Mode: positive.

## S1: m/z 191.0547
57.070 [10] <C4H9+>
59.049 [59] <C3H7O+>
83.049 [100] <C5H7O+>
97.028 [22] <C5H5O2+>
105.963 [12]
111.044 [60] <C6H7O2+>
129.054 [37] <C6H9O3+>
139.039 [40]
155.034 [36] <C7H7O4+>
157.049 [33]
ID: C7H11O6+; most likely C7H10O6 as [M+H]+. No structure assigned. (p = 0.83). tR 2.2 min.

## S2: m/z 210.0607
109.882 [5]
111.008 [40] <C5H3O3+>
124.852 [7]
129.018 [100] <C5H5O4+>
131.911 [11]
135.874 [7]
139.003 [62]
147.029 [7] <C5H7O5+>
149.060 [13]
157.013 [20] <C6H5O5+>
ID: [M+NH4]+ of C6H8O7, probably Citric acid, O=C(O)CC(O)(CC(=O)O)C(=O)O. This scan alone may not settle the call. (p = 0.78). tR 2.1 min.
Chance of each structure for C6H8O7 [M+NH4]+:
- Citric acid, O=C(O)CC(O)(CC(=O)O)C(=O)O (0.78)
- other (0.22)

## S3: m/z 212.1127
81.033 [100] <C5H5O+>
95.049 [10] <C6H7O+>
109.028 [54] <C6H5O2+>
123.044 [8] <C7H7O2+>
127.039 [13] <C6H7O3+>
141.055 [6] <C7H9O3+>
149.023 [6]
167.034 [13]
195.029 [22]
195.086 [7] <C7H15O6+>
ID: [M+NH4]+ of C7H14O6; a weak lead is Quebrachitol, COC1C(O)C(O)C(O)C(O)C1O or something close to it. (p = 0.52). tR 2.3 min.
Chance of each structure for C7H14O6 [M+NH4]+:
- Quebrachitol, COC1C(O)C(O)C(O)C(O)C1O (0.38)
- other (0.62)

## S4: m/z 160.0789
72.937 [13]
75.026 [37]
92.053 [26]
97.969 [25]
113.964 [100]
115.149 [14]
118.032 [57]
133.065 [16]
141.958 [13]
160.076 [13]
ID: Mass differences fit C3H6 to 118.032. No formula scored well. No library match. tR 2.1 min.

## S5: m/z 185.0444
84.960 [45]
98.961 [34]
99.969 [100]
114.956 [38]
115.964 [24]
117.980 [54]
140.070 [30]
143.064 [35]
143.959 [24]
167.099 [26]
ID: C8H9O5+; most likely C8H8O5 as [M+H]+. No structure assigned. Some main peaks are unassigned, so the spectrum may be mixed. tR 2.2 min.

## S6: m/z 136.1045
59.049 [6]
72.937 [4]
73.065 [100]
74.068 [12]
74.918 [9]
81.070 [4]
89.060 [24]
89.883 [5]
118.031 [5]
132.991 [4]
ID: [M+H]+ of C6H14O3, probably 2-(2-Ethoxyethoxy)ethanol, CCOCCOCCO. What was isolated is the M+1 isotope of that ion. (p = 0.74). tR 2.3 min.

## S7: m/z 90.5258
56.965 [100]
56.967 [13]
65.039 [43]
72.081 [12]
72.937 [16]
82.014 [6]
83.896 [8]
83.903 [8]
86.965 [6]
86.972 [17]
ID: No formula scored well. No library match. tR 2.3 min.

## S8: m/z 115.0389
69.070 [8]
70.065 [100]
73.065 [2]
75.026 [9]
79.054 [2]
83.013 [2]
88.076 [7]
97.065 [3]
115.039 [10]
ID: No formula scored well. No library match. tR 2.3 min.

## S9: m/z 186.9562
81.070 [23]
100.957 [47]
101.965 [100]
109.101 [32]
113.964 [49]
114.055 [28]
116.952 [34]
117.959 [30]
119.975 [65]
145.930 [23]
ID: Likely inorganic or metal-containing ion. (p = 0.80). tR 2.3 min.

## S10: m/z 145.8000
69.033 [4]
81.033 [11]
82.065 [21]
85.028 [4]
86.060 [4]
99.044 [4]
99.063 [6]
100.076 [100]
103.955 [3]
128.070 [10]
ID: No formula scored well. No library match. tR 2.2 min.

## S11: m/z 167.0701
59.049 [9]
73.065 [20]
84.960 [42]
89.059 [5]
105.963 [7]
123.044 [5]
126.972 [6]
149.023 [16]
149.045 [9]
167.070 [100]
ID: C9H11O3+; most likely C9H10O3 as [M+H]+. No structure assigned. tR 2.0 min.

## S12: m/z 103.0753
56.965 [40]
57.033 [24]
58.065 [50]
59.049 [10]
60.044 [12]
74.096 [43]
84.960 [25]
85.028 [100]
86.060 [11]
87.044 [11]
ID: Tentative composition C5H11O2+. tR 2.1 min.

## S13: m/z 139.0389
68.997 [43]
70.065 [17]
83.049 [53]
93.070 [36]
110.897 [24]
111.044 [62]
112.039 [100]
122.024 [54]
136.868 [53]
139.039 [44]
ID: Mass differences fit CO to 111.044. Low-mass fragments fit 111.044 C6H7O2+, 83.049 C5H7O+. No formula scored well. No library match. tR 2.2 min.

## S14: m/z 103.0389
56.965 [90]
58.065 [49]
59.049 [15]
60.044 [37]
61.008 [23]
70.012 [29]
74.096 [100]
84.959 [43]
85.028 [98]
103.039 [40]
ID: Mass differences fit H2O to 85.028, CO2 to 59.049. Low-mass fragments fit 85.028 C4H5O2+, 59.049 C3H7O+. No formula scored well. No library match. tR 2.2 min.

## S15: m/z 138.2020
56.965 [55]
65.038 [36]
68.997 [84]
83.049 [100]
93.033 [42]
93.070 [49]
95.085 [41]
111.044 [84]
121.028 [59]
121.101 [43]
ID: No formula scored well. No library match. tR 2.2 min.

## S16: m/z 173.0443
80.889 [10]
83.049 [100] <C5H7O+>
85.028 [5] <C4H5O2+>
86.068 [4]
109.028 [4] <C6H5O2+>
127.039 [13] <C6H7O3+>
128.070 [21]
131.930 [18]
132.003 [8]
155.034 [14] <C7H7O4+>
ID: C7H9O5+; most likely C7H8O5 as [M+H]+. No structure assigned. (p = 0.77). tR 2.1 min.

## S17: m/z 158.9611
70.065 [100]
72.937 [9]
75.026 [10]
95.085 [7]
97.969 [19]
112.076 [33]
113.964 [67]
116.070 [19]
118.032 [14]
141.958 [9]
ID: Likely inorganic or metal-containing ion. This scan alone may not settle the call. (p = 0.78). tR 2.3 min.

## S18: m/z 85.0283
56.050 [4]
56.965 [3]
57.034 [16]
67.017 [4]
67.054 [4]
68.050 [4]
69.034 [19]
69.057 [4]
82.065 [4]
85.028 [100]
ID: Composition C4H5O2+; not identified further. Possibly formed in the source. tR 2.1 min.

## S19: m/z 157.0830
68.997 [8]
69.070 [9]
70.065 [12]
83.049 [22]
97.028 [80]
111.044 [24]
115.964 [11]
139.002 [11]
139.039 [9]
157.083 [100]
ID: Low-mass fragments fit 111.044 C6H7O2+, 97.028 C5H5O2+, 83.049 C5H7O+. No formula scored well. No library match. tR 2.1 min.

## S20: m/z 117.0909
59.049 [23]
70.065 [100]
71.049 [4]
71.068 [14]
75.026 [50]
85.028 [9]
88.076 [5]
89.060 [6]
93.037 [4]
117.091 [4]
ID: Low-mass fragments fit 89.060 C4H9O2+, 70.065 C4H8N+, 59.049 C3H7O+. No formula scored well. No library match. tR 2.2 min.

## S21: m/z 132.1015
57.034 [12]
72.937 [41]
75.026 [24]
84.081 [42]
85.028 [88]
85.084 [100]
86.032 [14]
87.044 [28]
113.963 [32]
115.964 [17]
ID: Tentative composition C6H14NO2+. The call may need more than this one scan. Some main peaks are unassigned, so the spectrum may be mixed. tR 2.1 min.

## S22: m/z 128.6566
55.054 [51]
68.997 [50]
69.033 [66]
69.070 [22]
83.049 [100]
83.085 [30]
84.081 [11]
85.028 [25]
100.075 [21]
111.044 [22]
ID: No formula scored well. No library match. tR 2.1 min.

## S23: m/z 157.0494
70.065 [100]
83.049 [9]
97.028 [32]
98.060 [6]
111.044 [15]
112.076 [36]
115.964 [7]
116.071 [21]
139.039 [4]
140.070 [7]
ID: Mass differences fit CH2O2 to 111.044, C2H4O2 to 97.028. Low-mass fragments fit 111.044 C6H7O2+, 97.028 C5H5O2+, 83.049 C5H7O+. No formula scored well. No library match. tR 2.3 min.

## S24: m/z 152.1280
59.049 [48] <C3H7O+>
59.942 [4]
73.065 [100] <C4H9O+ (*CCOCC)>
89.060 [57] <C4H9O2+>
89.881 [20]
115.870 [6]
117.091 [21] <C6H13O2+>
132.098 [3]
132.108 [4]
135.101 [41] <C6H15O3+>
ID: [M+NH4]+ of C6H14O3, probably 2-(2-Ethoxyethoxy)ethanol, CCOCCOCCO. (p = 0.79). tR 2.3 min.
Chance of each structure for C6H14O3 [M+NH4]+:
- 2-(2-Ethoxyethoxy)ethanol, CCOCCOCCO (0.79)
- other (0.21)

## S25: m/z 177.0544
59.049 [7]
75.026 [9]
81.033 [48] <C5H5O+>
85.028 [12] <C4H5O2+>
96.961 [6]
109.028 [10] <C6H5O2+>
118.032 [12]
128.950 [7]
149.023 [100] <C8H5O3+>
160.076 [17]
ID: [M+H-H2O]+ of C10H10O4; best candidate, uncertain: Monoethyl phthalate, CCOC(=O)c1ccccc1C(=O)O. (p = 0.54). tR 2.1 min.
Chance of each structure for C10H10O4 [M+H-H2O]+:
- Monoethyl phthalate, CCOC(=O)c1ccccc1C(=O)O (0.54)
- other (0.46)

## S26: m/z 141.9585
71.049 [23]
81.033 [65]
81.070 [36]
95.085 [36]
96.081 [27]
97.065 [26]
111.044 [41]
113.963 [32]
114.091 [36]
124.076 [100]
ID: Reads as iron adduct ion (FeC3H4NO2+). This scan alone may not settle the call. (p = 0.95). tR 2.2 min.

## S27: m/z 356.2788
73.047 [6]
118.077 [15] <C9H10+•>
161.096 [94] <C11H13O+>
167.070 [6] <C9H11O3+>
176.120 [26] <C12H16O+•>
177.091 [48] <C11H13O2+>
193.122 [4]
249.184 [100]
249.209 [4]
250.188 [4]
ID: Tentative composition C20H38NO4+. (p = 0.78). tR 2.2 min.

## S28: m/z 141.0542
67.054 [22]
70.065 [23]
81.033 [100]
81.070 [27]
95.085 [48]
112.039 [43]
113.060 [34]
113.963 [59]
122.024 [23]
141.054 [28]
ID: Mass differences fit CO to 113.060, C2H4O2 to 81.033, C2H2O3 to 67.054. Low-mass fragments fit 113.060 C6H9O2+, 112.039 C5H6NO2+, 81.070 C6H9+, 81.033 C5H5O+, 67.054 C5H7+. No formula scored well. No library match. tR 2.3 min.

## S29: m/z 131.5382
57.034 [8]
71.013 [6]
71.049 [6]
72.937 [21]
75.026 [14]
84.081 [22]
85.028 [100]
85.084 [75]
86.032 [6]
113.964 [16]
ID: No formula scored well. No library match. tR 2.1 min.

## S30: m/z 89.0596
56.965 [6]
60.083 [5]
61.029 [100] <C2H5O2+>
61.965 [6]
70.065 [6]
72.044 [10]
77.009 [7]
77.013 [6]
83.112 [6]
87.073 [6]
ID: [M+H]+ of C4H8O2; best candidate, uncertain: Ethyl acetate, CCOC(C)=O. This scan alone may not settle the call. (p = 0.68). tR 2.2 min.
Chance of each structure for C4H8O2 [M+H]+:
- Ethyl acetate, CCOC(C)=O (0.68)
- other (0.32)

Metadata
Organisms in the study include: Aspergillaceae sp., Meruliaceae sp.
Instrument: Q Exactive Plus
Study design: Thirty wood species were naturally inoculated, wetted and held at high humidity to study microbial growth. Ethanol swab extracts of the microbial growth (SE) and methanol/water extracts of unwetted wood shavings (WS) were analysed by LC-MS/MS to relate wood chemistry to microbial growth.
Extract: 50/50 methanol/water
Material: unwetted wood shavings
Dataset: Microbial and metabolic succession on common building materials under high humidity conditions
